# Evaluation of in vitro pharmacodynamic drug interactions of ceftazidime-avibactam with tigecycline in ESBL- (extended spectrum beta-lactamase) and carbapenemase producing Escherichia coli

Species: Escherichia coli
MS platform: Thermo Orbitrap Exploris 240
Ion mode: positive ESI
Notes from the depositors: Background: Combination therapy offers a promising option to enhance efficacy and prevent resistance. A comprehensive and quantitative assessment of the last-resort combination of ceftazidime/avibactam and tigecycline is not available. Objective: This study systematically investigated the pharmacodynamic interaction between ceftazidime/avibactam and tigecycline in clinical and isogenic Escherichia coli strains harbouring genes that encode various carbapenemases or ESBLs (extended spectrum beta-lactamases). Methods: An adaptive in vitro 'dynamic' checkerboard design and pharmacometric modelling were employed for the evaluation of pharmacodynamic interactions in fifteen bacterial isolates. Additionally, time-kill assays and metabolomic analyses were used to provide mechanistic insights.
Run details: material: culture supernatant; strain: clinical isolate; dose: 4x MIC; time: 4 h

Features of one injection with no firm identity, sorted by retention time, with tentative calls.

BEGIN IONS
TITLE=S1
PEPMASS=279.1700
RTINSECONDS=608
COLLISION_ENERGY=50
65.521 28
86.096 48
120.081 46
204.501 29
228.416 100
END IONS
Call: [M+H]+ of C15H22N2O3; a weak lead is H-Leu-Phe-OH, CC(C)CC(N)C(=O)NC(Cc1ccccc1)C(=O)O or something close to it. Some main peaks are unassigned, so the spectrum may be mixed. The spectrum may be mixed.

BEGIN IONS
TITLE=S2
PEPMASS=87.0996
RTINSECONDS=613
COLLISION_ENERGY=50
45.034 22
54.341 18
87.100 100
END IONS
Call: Composition C5H12N+; not identified further. The selected precursor is its M+1 isotope peak.

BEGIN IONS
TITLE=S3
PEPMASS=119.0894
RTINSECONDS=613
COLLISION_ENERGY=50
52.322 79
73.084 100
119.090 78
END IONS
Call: Tentative composition C5H12NO2+. The selected precursor is its M+1 isotope peak.
